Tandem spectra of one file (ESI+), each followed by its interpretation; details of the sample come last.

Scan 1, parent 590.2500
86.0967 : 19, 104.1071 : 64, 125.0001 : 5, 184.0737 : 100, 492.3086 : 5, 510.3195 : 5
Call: Fragments with one fitting formula: 104.1071 C5H14NO+, 86.0967 C5H12N+. Commonly read as 104.1071 (choline), though other structures fit. tR 541 s.

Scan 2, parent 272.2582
86.0587 : 4, 100.0742 : 12, 104.0691 : 5, 195.1381 : 5, 254.2480 : 100 [C16H32NO+ (loss of H2O)], 272.2589 : 54 [precursor]
Call: The ion is C16H34NO2+. A better scan would help confirm this. (p = 0.96). tR 544 s.

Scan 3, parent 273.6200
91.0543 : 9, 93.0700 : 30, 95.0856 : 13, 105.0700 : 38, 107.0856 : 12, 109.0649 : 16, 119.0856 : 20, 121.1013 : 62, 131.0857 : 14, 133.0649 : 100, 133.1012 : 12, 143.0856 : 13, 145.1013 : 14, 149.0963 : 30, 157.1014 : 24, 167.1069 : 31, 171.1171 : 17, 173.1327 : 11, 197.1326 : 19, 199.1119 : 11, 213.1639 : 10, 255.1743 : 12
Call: No confident match or formula. tR 566 s.

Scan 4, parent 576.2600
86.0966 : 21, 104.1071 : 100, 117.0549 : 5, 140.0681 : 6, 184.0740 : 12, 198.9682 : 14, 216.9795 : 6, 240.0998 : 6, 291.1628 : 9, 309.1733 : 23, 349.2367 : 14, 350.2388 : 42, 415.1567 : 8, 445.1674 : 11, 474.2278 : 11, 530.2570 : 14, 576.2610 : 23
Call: Fragments with one fitting formula: 104.1071 C5H14NO+, 86.0966 C5H12N+. Commonly read as 104.1071 (choline), though other structures fit. tR 569 s.

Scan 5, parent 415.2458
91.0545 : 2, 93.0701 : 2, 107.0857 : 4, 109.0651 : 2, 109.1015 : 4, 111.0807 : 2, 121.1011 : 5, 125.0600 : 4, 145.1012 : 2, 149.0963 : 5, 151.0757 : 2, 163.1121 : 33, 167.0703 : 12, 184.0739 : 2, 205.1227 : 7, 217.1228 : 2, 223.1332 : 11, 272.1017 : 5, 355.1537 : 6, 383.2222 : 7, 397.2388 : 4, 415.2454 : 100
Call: Tentative formulas, best first: C18H40O8P+ (score 0.69, explains 84%); C20H35N2O7+ (score 0.12, explains 84%); C23H36NaO5+ (score 0.10, explains 84%). Top candidate: [M+H]+ of C18H39O8P. Under C18H40O8P+: assigned ions: 223.1332 C13H19O3+, 217.1228 C14H17O2+, 205.1227 C13H17O2+, 167.0703 C9H11O3+, 163.1121 C11H15O+, 151.0757 C9H11O2+, 149.0963 C10H13O+, 145.1012 C11H13+, 125.0600 C7H9O2+, 121.1011 C9H13+, 111.0807 C7H11O+, 109.1015 C8H13+, 109.0651 C7H9O+, 107.0857 C8H11+, 93.0701 C7H9+, 91.0545 C7H7+. tR 574 s.

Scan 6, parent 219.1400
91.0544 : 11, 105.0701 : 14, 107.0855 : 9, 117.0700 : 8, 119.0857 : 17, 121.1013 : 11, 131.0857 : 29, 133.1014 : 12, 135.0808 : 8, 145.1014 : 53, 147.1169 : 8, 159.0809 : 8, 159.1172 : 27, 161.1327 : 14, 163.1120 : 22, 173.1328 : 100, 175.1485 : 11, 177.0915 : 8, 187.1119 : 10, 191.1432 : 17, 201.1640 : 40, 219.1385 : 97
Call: Fragments with one fitting formula: 173.1328 C13H17+, 163.1120 C11H15O+, 161.1327 C12H17+, 159.1172 C12H15+, 145.1014 C11H13+, 135.0808 C9H11O+, 133.1014 C10H13+, 131.0857 C10H11+, 121.1013 C9H13+, 119.0857 C9H11+, 117.0700 C9H9+, 105.0701 C8H9+, 91.0544 C7H7+. tR 575 s.

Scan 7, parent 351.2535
81.0701 : 23 [C6H9+], 91.0544 : 22 [C7H7+], 93.0700 : 22 [C7H9+], 95.0857 : 20 [C7H11+], 105.0701 : 23 [C8H9+], 107.0855 : 18 [C8H11+], 109.1013 : 21 [C8H13+], 119.0858 : 34 [C9H11+], 121.1014 : 33 [C9H13+], 131.0858 : 17 [C10H11+], 133.1015 : 27 [C10H13+], 147.1170 : 29 [C11H15+], 159.1172 : 17 [C12H15+], 161.1327 : 38 [C12H17+], 171.1170 : 23 [C13H15+], 173.1327 : 17 [C13H17+], 175.1484 : 65 [C13H19+], 185.1328 : 24 [C14H17+], 217.1956 : 18 [C16H25+], 241.1956 : 64 [C18H25+], 259.2059 : 100 [C18H27O+ (loss of C3H8O3)], 351.2532 : 48 [precursor]
Call: Likely the lipid MG 18:4 (C21H34O4, [M+H]+). (p = 0.71). tR 594 s.

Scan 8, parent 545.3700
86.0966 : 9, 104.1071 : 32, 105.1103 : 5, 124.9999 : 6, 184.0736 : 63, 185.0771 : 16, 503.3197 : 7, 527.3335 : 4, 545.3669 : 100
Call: Fragments with one fitting formula: 104.1071 C5H14NO+, 86.0966 C5H12N+. Commonly read as 104.1071 (choline), though other structures fit. tR 602 s.

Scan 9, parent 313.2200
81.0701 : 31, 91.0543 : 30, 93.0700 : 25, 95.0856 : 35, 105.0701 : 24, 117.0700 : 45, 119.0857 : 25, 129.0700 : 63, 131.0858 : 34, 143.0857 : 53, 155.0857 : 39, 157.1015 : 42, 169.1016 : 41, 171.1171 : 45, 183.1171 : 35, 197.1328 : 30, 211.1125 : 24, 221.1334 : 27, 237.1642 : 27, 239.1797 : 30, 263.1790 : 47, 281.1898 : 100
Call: Fragments with one fitting formula: 105.0701 C8H9+, 95.0856 C7H11+, 93.0700 C7H9+, 91.0543 C7H7+, 81.0701 C6H9+. Commonly read as 91.0543 (benzyl or tropylium), though other structures fit. tR 623 s.

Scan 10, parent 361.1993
79.0545 : 8 [C6H7+], 81.0702 : 7 [C6H9+], 91.0544 : 14 [C7H7+], 93.0700 : 12 [C7H9+], 95.0856 : 11 [C7H11+], 97.0650 : 7 [C6H9O+], 101.0597 : 7 [C5H9O2+], 105.0699 : 10 [C8H9+], 119.0858 : 9 [C9H11+], 121.1013 : 8 [C9H13+], 123.0807 : 8 [C8H11O+], 129.0184 : 100 [C5H5O4+], 131.0854 : 10 [C10H11+], 145.1011 : 5 [C11H13+], 149.0963 : 9 [C10H13O+], 171.0655 : 11 [C8H11O4+], 172.0690 : 8, 185.0811 : 51 [C9H13O4+], 305.0177 : 6, 320.2273 : 7, 325.3658 : 28, 361.1981 : 71 [precursor]
Call: Ion formula probably C19H30NaO5+. Another ion of the same compound would help confirm this. (p = 0.55). tR 632 s.

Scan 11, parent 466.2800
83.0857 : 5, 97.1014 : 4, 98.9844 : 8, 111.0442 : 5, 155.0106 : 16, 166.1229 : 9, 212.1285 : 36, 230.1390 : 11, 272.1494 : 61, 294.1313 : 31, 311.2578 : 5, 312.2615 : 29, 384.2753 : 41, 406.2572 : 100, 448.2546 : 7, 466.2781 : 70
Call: Ion formula probably C25H40NO7+. Another ion of the same compound would help confirm this. tR 633 s.

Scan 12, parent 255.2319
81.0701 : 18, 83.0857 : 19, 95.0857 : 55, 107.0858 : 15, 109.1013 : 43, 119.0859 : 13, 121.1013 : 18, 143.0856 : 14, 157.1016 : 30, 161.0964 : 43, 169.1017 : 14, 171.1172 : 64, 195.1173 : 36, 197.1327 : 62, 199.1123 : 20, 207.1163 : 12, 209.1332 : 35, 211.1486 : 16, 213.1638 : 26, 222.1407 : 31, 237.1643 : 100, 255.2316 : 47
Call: The ion is C16H31O2+. A better scan would help confirm this. tR 634 s.

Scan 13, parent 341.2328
81.0704 : 30 [C6H9+], 83.0859 : 19 [C6H11+], 95.0856 : 27 [C7H11+], 109.1015 : 19 [C8H13+], 115.0391 : 48 [C5H7O3+], 119.0859 : 19 [C9H11+], 121.1013 : 17 [C9H13+], 133.1013 : 28 [C10H13+], 137.0599 : 38 [C8H9O2+], 165.0542 : 26 [C9H9O3+], 171.1175 : 17 [C13H15+], 179.1067 : 32 [C11H15O2+], 183.0656 : 22 [C9H11O4+], 193.1223 : 68 [C12H17O2+], 197.0807 : 26 [C10H13O4+], 221.1178 : 35, 249.1855 : 22 [C16H25O2+ (loss of C3H8O3)], 253.1438 : 57 [C14H21O4+ (loss of C5H12O)], 281.2117 : 100 [C17H29O3+ (loss of C2H4O2)], 296.2948 : 48, 309.2055 : 56 [C18H29O4+ (loss of CH4O)], 341.2301 : 49 [precursor]
Call: Ion C19H33O5+, likely [M+H]+ of C19H32O5; structure open. (p = 0.76). tR 636 s.

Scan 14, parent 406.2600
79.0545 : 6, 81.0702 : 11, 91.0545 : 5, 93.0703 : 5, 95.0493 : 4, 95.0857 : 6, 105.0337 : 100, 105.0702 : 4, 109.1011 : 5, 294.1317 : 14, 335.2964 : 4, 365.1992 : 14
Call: Tentative formulas, best first: C23H36NO5+ (score 0.33, explains 71%). Fragments with one fitting formula: 109.1011 C8H13+, 95.0857 C7H11+, 93.0703 C7H9+, 81.0702 C6H9+, 79.0545 C6H7+. tR 639 s.

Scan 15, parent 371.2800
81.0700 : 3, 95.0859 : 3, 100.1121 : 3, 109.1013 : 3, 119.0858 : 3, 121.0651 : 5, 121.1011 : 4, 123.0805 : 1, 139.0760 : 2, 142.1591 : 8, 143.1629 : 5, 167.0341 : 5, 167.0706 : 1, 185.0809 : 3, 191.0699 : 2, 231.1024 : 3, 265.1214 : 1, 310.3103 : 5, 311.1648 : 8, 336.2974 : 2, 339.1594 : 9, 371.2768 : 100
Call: Fragments with one fitting formula: 142.1591 C9H20N+, 139.0760 C8H11O2+, 123.0805 C8H11O+, 121.1011 C9H13+, 121.0651 C8H9O+, 119.0858 C9H11+, 109.1013 C8H13+, 100.1121 C6H14N+, 95.0859 C7H11+, 81.0700 C6H9+. tR 641 s.

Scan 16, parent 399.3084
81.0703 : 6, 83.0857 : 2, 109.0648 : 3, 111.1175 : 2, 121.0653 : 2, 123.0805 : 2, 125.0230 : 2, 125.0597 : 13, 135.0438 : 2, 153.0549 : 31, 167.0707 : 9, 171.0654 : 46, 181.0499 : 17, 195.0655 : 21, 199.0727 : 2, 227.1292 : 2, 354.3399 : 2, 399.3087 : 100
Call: The ion is C21H44NaO5+. Another ion of the same compound would help confirm this. tR 669 s.

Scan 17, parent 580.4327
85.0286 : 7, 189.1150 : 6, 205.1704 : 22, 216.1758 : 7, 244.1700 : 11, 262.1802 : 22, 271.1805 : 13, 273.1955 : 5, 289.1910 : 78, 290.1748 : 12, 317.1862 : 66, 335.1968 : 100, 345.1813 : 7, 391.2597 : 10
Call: Tentative formulas, best first: C32H58N3O6+ (score 0.49, explains 94%). Fragments with one fitting formula: 85.0286 C4H5O2+. tR 670 s.

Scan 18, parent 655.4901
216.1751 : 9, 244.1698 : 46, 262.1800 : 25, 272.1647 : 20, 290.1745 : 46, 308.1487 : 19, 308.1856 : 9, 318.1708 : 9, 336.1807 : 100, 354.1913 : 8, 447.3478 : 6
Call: Tentative formulas, best first: C36H67N2O8+ (score 0.22, explains 98%). tR 686 s.

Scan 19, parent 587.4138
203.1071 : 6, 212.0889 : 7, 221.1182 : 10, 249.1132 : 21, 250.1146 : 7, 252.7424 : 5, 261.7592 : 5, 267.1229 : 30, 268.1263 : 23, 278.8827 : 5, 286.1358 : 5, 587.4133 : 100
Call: Tentative formulas, best first: C32H59O9+ (score 0.12, explains 73%). tR 686 s.

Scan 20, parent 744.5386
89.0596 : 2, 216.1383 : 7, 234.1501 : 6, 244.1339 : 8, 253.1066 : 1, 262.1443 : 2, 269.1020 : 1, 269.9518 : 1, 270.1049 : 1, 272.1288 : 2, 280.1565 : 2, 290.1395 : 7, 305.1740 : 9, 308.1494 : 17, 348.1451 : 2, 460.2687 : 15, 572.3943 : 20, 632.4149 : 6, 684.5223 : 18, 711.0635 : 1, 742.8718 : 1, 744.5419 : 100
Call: Tentative formulas, best first: C44H74NO8+ (score 0.13, explains 90%); C42H75NNaO8+ (score 0.12, explains 90%). Fragments with one fitting formula: 89.0596 C4H9O2+. tR 694 s.

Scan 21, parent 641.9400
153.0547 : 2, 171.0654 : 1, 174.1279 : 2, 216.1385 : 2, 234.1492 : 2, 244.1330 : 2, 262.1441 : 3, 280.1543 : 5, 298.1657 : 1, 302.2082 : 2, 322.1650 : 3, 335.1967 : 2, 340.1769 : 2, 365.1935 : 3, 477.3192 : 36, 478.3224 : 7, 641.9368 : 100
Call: Fragments with one fitting formula: 174.1279 C12H16N+, 153.0547 C8H9O3+. tR 701 s.

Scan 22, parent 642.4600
171.0651 : 6 [C8H11O4+], 175.1117 : 5 [C12H15O+], 211.0603 : 7 [C10H11O5+], 217.1230 : 10 [C14H17O2+], 235.1331 : 50 [C14H19O3+], 245.1177 : 5 [C15H17O3+], 263.1277 : 45 [C15H19O4+], 281.1383 : 100 [C15H21O5+], 299.1496 : 7 [C15H23O6+], 335.1970 : 5, 336.2000 : 5, 477.3209 : 10, 478.3225 : 35
Call: Ion formula probably C35H64NO9+. Another ion of the same compound would help confirm this. (p = 0.68). tR 708 s.

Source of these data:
Source: Pseudo-nitzschia delicatissima
Mass spectrometer: Q-Exactive
Extract: unfiltered
Material: culture dissolved organic matter
Title: Pseudonitzschia Metabolomes
Accession: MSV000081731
